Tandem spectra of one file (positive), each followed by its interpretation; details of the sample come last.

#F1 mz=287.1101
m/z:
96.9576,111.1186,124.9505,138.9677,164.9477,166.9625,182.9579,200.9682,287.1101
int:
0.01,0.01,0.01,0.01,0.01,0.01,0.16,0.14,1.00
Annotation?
The ion is C11H20NaO7+. Another ion of the same compound would help confirm this. Eluted at 61 s.

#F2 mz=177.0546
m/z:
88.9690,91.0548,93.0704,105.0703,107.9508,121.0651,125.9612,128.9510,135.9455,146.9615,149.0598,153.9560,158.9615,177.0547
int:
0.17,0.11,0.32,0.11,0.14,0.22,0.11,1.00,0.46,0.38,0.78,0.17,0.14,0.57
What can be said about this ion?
Best ion formula, uncertain: C10H9O3+. Some main peaks are unassigned, so the spectrum may be mixed. Eluted at 101 s.

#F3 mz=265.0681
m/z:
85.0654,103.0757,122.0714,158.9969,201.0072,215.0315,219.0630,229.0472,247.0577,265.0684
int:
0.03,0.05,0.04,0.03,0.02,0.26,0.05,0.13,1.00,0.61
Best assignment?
Best ion formula, uncertain: C11H14NaO6+. Estimated probability 0.68. Eluted at 114 s.
Assigned peaks: 265.0684 precursor; 247.0577 C11H12NaO5+; 219.0630 C10H12NaO4+; 103.0757 C5H11O2+
Possible structures for C11H14O6 [M+Na]+ (probability): 11% COC(=O)C1=COC(O)C2C(CO)=CCC12O (in silico); 6% COC(=O)C1=COC(O)=C2C(C)(O)CCC12O; 6% COC(=O)C1=COC(O)C2C(C)=CC(O)C12O; 5% COC(=O)C1=COC(O)C2C1C=CC2(O)CO; 72% something else

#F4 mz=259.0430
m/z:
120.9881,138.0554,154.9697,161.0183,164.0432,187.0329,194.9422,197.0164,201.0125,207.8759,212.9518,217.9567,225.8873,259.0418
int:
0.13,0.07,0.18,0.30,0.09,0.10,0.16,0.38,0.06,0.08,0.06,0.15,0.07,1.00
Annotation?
Likely inorganic or metal-containing ion. Estimated probability 0.80. Eluted at 100 s.

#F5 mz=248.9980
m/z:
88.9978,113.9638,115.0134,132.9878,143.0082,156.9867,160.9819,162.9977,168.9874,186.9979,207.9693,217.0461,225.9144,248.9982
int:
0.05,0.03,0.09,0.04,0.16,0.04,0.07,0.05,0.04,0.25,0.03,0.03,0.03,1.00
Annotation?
Likely inorganic or metal-containing ion. A better scan would help confirm this. Estimated probability 0.78. Eluted at 79 s.

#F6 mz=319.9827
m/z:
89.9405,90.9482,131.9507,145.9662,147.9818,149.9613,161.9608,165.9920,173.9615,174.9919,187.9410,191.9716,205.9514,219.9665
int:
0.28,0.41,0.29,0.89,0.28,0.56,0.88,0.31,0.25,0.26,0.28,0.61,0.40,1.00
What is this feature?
Likely inorganic or metal-containing ion. Estimated probability 0.80. Eluted at 55 s.

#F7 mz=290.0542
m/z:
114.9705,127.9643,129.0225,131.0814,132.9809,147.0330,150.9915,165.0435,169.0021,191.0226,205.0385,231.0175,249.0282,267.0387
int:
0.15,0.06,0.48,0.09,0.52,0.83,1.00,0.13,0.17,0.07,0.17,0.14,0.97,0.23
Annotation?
Likely calcium adduct ion: CaC9H16NO7+. Estimated probability 0.82. Eluted at 88 s.

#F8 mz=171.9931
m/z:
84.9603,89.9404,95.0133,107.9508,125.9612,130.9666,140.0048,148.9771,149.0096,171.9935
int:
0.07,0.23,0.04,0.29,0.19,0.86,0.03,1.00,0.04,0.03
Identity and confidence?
Likely inorganic or metal-containing ion. Estimated probability 0.80. Eluted at 75 s.

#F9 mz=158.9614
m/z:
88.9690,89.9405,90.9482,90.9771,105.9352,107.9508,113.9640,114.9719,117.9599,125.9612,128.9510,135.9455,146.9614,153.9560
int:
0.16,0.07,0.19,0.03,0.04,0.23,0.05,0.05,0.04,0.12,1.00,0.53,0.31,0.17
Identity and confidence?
Likely inorganic or metal-containing ion. Estimated probability 0.80. Eluted at 81 s.

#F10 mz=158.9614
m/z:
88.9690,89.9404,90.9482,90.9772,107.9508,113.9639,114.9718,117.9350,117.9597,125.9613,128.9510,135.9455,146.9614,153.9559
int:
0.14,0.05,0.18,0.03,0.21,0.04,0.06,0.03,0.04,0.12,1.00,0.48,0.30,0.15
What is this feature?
Likely inorganic or metal-containing ion. Estimated probability 0.80. Eluted at 122 s.

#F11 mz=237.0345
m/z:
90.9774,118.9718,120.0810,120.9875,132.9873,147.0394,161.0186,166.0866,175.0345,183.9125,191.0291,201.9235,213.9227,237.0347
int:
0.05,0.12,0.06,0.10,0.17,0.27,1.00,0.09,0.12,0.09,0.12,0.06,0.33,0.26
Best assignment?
Mass differences fit CH2O2 to 191.0291. Eluted at 105 s.

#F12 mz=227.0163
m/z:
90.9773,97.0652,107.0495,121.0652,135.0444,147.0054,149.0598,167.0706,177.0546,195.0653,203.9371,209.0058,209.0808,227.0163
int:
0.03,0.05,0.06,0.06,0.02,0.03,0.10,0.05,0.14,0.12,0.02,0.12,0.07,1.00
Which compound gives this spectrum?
Best ion formula, uncertain: C7H8NaO7+. Eluted at 69 s.

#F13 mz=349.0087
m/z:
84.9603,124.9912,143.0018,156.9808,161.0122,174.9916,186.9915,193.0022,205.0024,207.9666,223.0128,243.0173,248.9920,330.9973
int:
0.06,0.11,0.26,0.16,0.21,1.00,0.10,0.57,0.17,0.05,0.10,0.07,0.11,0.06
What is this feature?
Likely metal adduct ion. Estimated probability 0.57. Eluted at 55 s.

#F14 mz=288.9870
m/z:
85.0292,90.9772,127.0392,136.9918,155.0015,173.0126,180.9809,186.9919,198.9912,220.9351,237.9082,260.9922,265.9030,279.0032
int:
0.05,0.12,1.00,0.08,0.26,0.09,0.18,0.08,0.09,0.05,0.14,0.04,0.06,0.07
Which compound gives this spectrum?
By mass alone: 85.0292 C4H5O2+. Eluted at 86 s.

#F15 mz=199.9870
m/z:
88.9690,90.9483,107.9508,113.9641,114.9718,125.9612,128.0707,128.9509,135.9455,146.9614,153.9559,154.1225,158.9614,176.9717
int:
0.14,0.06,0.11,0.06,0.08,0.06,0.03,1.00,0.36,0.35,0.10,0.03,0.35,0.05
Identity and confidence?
Likely inorganic or metal-containing ion. Estimated probability 0.80. Eluted at 61 s.

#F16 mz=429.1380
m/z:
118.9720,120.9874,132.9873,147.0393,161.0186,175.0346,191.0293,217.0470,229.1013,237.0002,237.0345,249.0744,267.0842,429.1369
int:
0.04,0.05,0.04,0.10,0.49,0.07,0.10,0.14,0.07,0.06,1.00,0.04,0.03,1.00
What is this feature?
Best ion formula, uncertain: C17H26NaO11+. A better scan would help confirm this. Some main peaks are unassigned, so the spectrum may be mixed. Eluted at 95 s.

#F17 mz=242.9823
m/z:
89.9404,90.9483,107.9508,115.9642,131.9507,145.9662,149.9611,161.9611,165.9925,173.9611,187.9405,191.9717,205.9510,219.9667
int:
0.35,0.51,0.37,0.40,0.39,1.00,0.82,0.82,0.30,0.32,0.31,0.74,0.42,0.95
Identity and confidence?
Likely inorganic or metal-containing ion. Estimated probability 0.80. Eluted at 70 s.

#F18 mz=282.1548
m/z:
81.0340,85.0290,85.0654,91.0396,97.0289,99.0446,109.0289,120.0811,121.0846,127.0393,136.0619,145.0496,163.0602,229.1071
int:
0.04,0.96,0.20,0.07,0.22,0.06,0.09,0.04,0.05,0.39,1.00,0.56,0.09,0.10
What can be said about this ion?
Likely formula C11H20O7 ([M+NH4]+, ion C11H24NO7+). Estimated probability 0.95. Eluted at 64 s.
Assigned peaks: 229.1071 C11H17O5+; 163.0602 C6H11O5+; 145.0496 C6H9O4+; 127.0393 C6H7O3+; 109.0289 C6H5O2+; 99.0446 C5H7O2+; 97.0289 C5H5O2+; 91.0396 C3H7O3+; 85.0654 C5H9O+; 85.0290 C4H5O2+; 81.0340 C5H5O+

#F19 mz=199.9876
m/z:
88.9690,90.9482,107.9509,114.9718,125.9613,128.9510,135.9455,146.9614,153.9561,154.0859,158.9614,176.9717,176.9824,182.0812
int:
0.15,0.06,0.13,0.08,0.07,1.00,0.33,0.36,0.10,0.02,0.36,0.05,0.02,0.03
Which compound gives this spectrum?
Likely inorganic or metal-containing ion. Estimated probability 0.80. Eluted at 106 s.

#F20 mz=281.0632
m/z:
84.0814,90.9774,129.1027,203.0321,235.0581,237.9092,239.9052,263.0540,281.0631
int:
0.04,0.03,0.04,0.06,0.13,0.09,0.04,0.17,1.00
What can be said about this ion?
Mass differences fit H2O to 263.0540, CH2O2 to 235.0581. By mass alone: 129.1027 C6H13N2O+. Eluted at 97 s.

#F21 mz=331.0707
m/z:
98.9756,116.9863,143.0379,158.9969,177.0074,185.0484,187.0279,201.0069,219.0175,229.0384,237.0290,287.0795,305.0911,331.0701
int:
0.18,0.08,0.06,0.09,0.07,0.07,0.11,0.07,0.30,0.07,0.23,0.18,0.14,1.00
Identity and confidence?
Likely calcium adduct ion: CaC12H19O8+. Estimated probability 0.80. Eluted at 111 s.

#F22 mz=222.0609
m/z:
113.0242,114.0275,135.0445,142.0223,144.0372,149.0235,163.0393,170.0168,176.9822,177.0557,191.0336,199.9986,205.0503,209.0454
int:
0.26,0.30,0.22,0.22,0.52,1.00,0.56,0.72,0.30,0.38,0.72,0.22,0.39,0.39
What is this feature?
The ion is C7H12NO7+. A better scan would help confirm this. Some main peaks are unassigned, so the spectrum may be mixed. Eluted at 68 s.

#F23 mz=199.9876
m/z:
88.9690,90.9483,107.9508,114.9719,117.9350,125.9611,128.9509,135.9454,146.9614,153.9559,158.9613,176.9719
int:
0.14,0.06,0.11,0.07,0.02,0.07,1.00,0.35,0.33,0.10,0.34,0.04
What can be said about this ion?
Likely inorganic or metal-containing ion. Estimated probability 0.80. Eluted at 127 s.

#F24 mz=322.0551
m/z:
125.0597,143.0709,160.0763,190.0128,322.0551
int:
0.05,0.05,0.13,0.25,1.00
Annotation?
Best ion formula, uncertain: C10H13KN5O5+. Another ion of the same compound would help confirm this. Estimated probability 0.57. Eluted at 58 s.
Assigned peaks: 322.0551 precursor; 190.0128 C5H5KN5O+; 143.0709 C7H11O3+; 125.0597 C7H9O2+

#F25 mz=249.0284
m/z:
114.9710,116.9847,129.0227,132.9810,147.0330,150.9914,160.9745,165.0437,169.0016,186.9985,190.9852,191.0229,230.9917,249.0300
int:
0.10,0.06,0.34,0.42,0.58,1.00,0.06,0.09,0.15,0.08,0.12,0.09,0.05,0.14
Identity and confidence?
Likely calcium adduct ion: CaC7H13O7+. Estimated probability 0.90. Eluted at 88 s.

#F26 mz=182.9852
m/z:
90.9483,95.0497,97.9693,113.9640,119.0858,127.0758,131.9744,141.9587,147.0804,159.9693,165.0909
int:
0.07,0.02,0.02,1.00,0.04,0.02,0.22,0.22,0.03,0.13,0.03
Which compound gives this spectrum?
Likely inorganic or metal-containing ion. A better scan would help confirm this. Estimated probability 0.78. Eluted at 83 s.

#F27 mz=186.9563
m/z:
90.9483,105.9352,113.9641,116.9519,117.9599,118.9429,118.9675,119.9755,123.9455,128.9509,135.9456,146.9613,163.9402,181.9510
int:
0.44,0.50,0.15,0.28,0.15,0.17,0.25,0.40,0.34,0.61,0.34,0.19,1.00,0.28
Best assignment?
Likely inorganic or metal-containing ion. Estimated probability 0.80. Eluted at 62 s.

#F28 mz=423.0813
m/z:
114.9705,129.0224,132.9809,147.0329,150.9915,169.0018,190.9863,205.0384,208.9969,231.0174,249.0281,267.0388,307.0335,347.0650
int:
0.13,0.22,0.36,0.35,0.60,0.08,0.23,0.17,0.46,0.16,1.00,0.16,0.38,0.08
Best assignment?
Likely calcium adduct ion: CaC14H23O12+. Estimated probability 0.91. Eluted at 88 s.

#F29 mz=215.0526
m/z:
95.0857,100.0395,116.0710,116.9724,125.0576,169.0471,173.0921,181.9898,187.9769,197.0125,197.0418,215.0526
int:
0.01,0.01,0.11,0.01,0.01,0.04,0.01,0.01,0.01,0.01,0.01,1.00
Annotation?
Best ion formula, uncertain: C7H12NaO6+. This spectrum alone may not be enough to confirm it. Eluted at 89 s.

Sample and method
Source: Stachytarpheta cayennensis
Mass spectrometer: Q Exactive
Preparation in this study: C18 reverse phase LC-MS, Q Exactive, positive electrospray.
Sample metadata: method: C18 reverse phase, positive mode, Q Exactive; latitude and longitude as deposited: 21.64 N, 158.06 W; extract: methanol-water (4:1); material: plant
Data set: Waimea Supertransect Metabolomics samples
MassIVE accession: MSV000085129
